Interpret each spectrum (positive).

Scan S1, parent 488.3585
89.060 [100%]
121.065 [59%] "C8H9O+"
71.086 [49%] "C5H11+ from *CC(C)(C)C"
133.086 [49%]
419.179 [38%]
165.091 [30%] "C10H13O2+"
365.105 [30%]
359.206 [30%] "C18H31O7+ from *c1ccc(OCCOCCOCCOCCOCCOCCO)cc1"
57.070 [25%] "C4H9+ from *C(C)(C)C"
277.216 [23%]
177.113 [18%]
233.190 [18%] "C16H25O+ from *CCOc1ccc(C(C)(C)CC(C)(C)C)cc1"
209.118 [15%] "C12H17O3+"
471.331 [7%] "C26H47O7+ (NH3 lost)"
147.080 [7%] "C10H11O+"
401.166 [6%]
437.194 [4%]
93.070 [4%] "C7H9+"
387.291 [4%]
87.044 [4%]
80.948 [4%]
204.147 [4%]
123.046 [3%]
ID: [M+NH4]+ of C26H46O7, probably CC(C)(C)CC(C)(C)c1ccc(OCCOCCOCCOCCOCCOCCO)cc1. Likely class: Benzene and substituted derivatives. Retention time: 12.2 min.
Structure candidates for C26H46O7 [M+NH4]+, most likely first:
- 0.76 CC(C)(C)CC(C)(C)c1ccc(OCCOCCOCCOCCOCCOCCO)cc1
- 0.24 other

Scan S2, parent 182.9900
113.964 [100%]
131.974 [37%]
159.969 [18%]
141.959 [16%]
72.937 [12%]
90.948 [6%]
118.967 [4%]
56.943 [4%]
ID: Reads as inorganic or metal-containing ion. Retention time: 12.3 min.

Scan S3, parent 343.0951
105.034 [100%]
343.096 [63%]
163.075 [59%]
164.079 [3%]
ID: Ranked ion formulas (unconfirmed): C14H19N2O6S+ 0.37. Retention time: 12.2 min.

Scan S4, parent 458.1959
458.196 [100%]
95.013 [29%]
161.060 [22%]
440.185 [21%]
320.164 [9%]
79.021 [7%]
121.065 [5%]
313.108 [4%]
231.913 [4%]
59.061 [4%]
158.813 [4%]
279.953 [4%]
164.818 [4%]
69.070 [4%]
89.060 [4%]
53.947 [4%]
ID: Ranked ion formulas (unconfirmed): C28H28NO5+ 0.73; C20H32N3O7S+ 0.22. If C28H28NO5+: assigned ions: 440.185 C28H26NO4+, 320.164 C21H22NO2+, 313.108 C18H17O5+, 161.060 C10H9O2+, 121.065 C8H9O+, 95.013 C5H3O2+, 69.070 C5H9+. Neutral losses: H2O to 440.185. Retention time: 12.3 min.

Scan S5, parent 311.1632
229.086 [100%] "C14H13O3+ (C6H10 lost)"
292.263 [31%]
236.200 [12%]
293.266 [12%]
255.102 [11%] "C16H15O3+ (C4H8 lost)"
177.127 [10%] "C12H17O+ (C8H6O2 lost)"
203.071 [7%] "C12H11O3+ (C8H12 lost)"
157.102 [6%] "C12H13+ (C8H10O3 lost)"
201.092 [6%] "C13H13O2+ (C7H10O lost)"
121.065 [6%] "C8H9O+ (C12H14O2 lost)"
142.078 [5%]
230.090 [5%]
311.165 [5%] "C20H23O3+ precursor"
222.186 [5%]
135.044 [4%] "C8H7O2+ (C12H16O lost)"
243.102 [4%]
ID: Tentatively C=CC1(C)CC(C=C(C)C)Oc2c1c(=O)oc1cccc(C)c21 (C20H22O3, [M+H]+). Retention time: 12.2 min.
Structure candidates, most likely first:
- 0.55 C=CC1(C)CC(C=C(C)C)Oc2c1c(=O)oc1cccc(C)c21 as [M+H]+
- 0.09 C=CC1(CCC=C(C)C)COc2c1c(=O)oc1cccc(C)c21 as [M+H]+
- 0.04 C=CC(C)(CC(O)C=C(C)C)c1c(O)c2c(C)cccc2oc1=O as [M+H-H2O]+
- 0.32 other

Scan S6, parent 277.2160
213.923 [100%]
277.216 [53%] "C18H29O2+ precursor"
151.112 [37%] "C10H15O+ (C8H14O lost)"
93.070 [30%] "C7H9+ (C11H20O2 lost)"
107.086 [30%] "C8H11+ (C10H18O2 lost)"
81.070 [29%] "C6H9+ (C12H20O2 lost)"
69.070 [26%] "C5H9+"
231.933 [23%]
81.034 [22%] "C5H5O+ (C13H24O lost)"
67.055 [22%] "C5H7+"
79.054 [22%] "C6H7+ (C12H22O2 lost)"
236.938 [21%]
105.070 [21%] "C8H9+ (C10H20O2 lost)"
95.049 [20%] "C6H7O+ (C12H22O lost)"
133.102 [17%] "C10H13+ (C8H16O2 lost)"
95.086 [15%] "C7H11+ (C11H18O2 lost)"
183.913 [14%]
109.102 [13%] "C8H13+ (C10H16O2 lost)"
119.086 [13%] "C9H11+ (C9H18O2 lost)"
121.102 [12%] "C9H13+ (C9H16O2 lost)"
165.128 [12%] "C11H17O+ (C7H12O lost)"
235.170 [12%] "C15H23O2+ (C3H6 lost)"
201.924 [12%]
55.935 [12%]
135.117 [11%] "C10H15+ (C8H14O2 lost)"
147.117 [11%] "C11H15+ (C7H14O2 lost)"
83.050 [10%] "C5H7O+ (C13H22O lost)"
161.132 [10%] "C12H17+ (C6H12O2 lost)"
91.055 [9%] "C7H7+ (C11H22O2 lost)"
125.096 [6%] "C8H13O+ (C10H16O lost)"
57.070 [5%] "C4H9+"
163.149 [5%] "C12H19+ (C6H10O2 lost)"
149.133 [5%] "C11H17+ (C7H12O2 lost)"
179.144 [5%] "C12H19O+ (C6H10O lost)"
109.065 [5%] "C7H9O+ (C11H20O lost)"
83.086 [5%] "C6H11+ (C12H18O2 lost)"
ID: The ion is C18H29O2+. Retention time: 12.4 min.

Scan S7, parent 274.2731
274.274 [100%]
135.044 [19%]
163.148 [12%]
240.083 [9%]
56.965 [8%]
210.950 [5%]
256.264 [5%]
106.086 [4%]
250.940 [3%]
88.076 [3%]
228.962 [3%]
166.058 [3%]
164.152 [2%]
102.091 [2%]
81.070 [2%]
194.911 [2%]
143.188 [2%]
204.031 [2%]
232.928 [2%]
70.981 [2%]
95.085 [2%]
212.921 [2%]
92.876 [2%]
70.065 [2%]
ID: Ion formula probably C16H36NO2+. This scan alone may not settle the call. Retention time: 12.2 min.

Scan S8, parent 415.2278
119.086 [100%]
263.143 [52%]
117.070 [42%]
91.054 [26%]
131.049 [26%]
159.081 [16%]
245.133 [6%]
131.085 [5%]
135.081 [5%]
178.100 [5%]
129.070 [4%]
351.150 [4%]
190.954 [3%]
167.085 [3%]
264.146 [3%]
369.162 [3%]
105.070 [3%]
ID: Low-mass fragments fit 135.081 C9H11O+, 131.085 C10H11+, 119.086 C9H11+, 117.070 C9H9+, 91.054 C7H7+. Often a marker: 91.054 (benzyl or tropylium); isomers are possible. Retention time: 12.2 min.

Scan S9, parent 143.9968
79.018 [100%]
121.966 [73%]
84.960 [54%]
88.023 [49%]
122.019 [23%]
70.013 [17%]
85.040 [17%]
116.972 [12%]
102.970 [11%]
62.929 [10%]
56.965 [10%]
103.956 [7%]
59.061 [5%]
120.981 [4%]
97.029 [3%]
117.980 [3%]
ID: Low-mass fragments fit 79.018 C5H3O+. Retention time: 12.2 min.

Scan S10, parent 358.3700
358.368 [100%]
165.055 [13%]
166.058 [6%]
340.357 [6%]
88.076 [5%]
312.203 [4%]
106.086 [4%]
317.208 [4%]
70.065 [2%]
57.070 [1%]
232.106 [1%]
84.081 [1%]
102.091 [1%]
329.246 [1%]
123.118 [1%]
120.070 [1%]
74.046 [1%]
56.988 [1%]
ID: Low-mass fragments fit 106.086 C4H12NO2+, 88.076 C4H10NO+, 84.081 C5H10N+, 70.065 C4H8N+, 57.070 C4H9+. Retention time: 12.3 min.

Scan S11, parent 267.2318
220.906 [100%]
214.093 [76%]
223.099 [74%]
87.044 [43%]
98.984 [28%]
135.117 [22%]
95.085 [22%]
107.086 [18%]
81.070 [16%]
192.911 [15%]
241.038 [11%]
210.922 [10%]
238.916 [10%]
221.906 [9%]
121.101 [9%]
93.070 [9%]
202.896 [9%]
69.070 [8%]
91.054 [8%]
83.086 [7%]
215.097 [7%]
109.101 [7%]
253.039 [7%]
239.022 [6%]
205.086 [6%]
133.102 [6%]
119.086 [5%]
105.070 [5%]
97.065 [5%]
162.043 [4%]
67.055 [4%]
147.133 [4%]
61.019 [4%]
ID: Ion formula probably C17H31O2+. Much of the strong signal is not assigned to this ion. Retention time: 12.3 min.

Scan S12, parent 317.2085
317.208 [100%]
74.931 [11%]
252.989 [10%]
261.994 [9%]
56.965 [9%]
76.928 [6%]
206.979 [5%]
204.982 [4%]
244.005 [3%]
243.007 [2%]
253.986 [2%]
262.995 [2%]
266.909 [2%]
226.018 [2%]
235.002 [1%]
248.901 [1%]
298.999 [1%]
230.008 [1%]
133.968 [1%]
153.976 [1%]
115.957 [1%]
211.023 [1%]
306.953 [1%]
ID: The ion is C18H30NaO3+. Another ion of the same compound would help confirm this. Retention time: 12.3 min.

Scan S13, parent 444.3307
89.060 [100%]
315.180 [79%] "C16H27O6+ from *c1ccc(OCCOCCOCCOCCOCCO)cc1"
121.065 [63%] "C8H9O+"
165.091 [60%] "C10H13O2+"
133.086 [53%]
71.086 [43%] "C5H11+ from *CC(C)(C)C"
57.070 [22%] "C4H9+ from *C(C)(C)C"
427.306 [21%] "C24H43O6+ (NH3 lost)"
277.215 [20%]
209.118 [9%] "C12H17O3+"
199.073 [8%]
177.090 [7%]
147.080 [7%] "C10H11O+"
319.029 [5%]
101.097 [4%] "C6H13O+"
55.055 [4%] "C4H7+"
72.913 [4%]
77.023 [3%]
73.023 [3%]
ID: [M+NH4]+ of C24H42O6, probably CC(C)(C)CC(C)(C)c1ccc(OCCOCCOCCOCCOCCO)cc1. Retention time: 12.2 min.
Structure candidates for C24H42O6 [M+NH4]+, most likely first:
- 0.75 CC(C)(C)CC(C)(C)c1ccc(OCCOCCOCCOCCOCCO)cc1
- 0.25 other

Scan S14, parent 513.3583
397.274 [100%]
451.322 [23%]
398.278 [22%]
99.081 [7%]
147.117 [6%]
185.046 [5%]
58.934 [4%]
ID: Low-mass fragments fit 147.117 C11H15+, 99.081 C6H11O+. Retention time: 12.1 min.

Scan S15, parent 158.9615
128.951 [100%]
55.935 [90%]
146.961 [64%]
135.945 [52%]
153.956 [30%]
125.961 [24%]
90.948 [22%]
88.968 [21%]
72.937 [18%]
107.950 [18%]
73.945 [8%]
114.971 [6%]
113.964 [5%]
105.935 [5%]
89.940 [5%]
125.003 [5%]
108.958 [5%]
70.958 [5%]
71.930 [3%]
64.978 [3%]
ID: Reads as inorganic or metal-containing ion. Retention time: 12.3 min.

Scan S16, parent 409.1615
409.162 [100%] "C22H26NaO6+ precursor"
251.070 [13%] "C16H11O3+ (C6H15NaO3 lost)"
391.191 [7%]
269.080 [3%] "C16H13O4+ (C6H13NaO2 lost)"
235.075 [2%] "C16H11O2+ (C6H15NaO4 lost)"
69.070 [2%] "C5H9+"
105.033 [2%] "C7H5O+"
373.180 [2%]
216.147 [2%]
188.151 [2%]
253.087 [1%] "C16H13O3+ (C6H13NaO3 lost)"
241.086 [1%] "C15H13O3+ (C7H13NaO3 lost)"
394.140 [1%]
121.101 [1%] "C9H13+"
81.070 [1%] "C6H9+"
83.049 [1%] "C5H7O+"
363.120 [1%] "C20H20NaO5+ (C2H6O lost)"
223.074 [1%]
177.091 [1%] "C11H13O2+"
131.086 [1%] "C10H11+"
91.054 [1%] "C7H7+"
252.076 [1%]
89.059 [1%]
239.148 [1%]
109.101 [1%] "C8H13+"
105.069 [1%] "C8H9+"
291.101 [1%] "C19H15O3+ (C3H11NaO3 lost)"
57.070 [1%] "C4H9+"
187.147 [1%]
ID: Tentatively (+)Gomisin-M2, COc1cc2c(c(OC)c1OC)-c1c(cc3c(c1O)OCO3)CC(C)C(C)C2 or a related isomer (C22H26O6, [M+Na]+). Likely class: Tannins. Another ion of the same compound would help confirm this. Retention time: 12.3 min.

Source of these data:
Mass spectrometer: Q-Exactive plus
Study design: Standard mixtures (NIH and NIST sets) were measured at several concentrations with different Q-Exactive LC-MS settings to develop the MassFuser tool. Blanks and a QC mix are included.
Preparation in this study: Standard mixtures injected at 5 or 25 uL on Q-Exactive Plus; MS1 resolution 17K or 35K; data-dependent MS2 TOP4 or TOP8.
Dose: concentration level 1
Method: MS1 resolution 17K, TOP8
Material: NIH standard mixture
Run type: standard
Title: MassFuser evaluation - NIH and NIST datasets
